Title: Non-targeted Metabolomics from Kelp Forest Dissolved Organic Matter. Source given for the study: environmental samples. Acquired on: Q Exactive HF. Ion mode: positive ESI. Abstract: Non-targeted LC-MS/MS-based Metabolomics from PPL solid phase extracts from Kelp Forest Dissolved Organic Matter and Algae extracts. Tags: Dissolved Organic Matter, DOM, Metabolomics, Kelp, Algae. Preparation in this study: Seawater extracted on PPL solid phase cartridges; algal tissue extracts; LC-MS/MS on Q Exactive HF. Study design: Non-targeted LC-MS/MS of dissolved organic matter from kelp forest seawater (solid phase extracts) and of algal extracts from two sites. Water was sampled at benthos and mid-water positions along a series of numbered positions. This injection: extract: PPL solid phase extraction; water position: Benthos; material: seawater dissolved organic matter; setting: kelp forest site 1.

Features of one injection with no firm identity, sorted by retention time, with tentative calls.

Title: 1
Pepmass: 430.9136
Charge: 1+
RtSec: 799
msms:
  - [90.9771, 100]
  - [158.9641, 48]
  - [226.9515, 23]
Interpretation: Probably not a sample metabolite as such: salt cluster ion, C6H6O12Na7+. (p = 0.84)

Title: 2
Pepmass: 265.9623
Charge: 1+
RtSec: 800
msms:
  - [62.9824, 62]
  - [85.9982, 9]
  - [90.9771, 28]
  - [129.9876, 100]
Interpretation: Reads as inorganic or metal-containing ion. (p = 0.80)

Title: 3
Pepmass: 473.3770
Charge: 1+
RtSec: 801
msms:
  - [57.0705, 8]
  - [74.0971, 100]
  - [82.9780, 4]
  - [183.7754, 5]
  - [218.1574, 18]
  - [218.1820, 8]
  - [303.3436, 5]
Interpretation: Formula candidates: C26H53N2O3S+ 0.31. Small ions: 74.0971 C4H12N+, 57.0705 C4H9+.
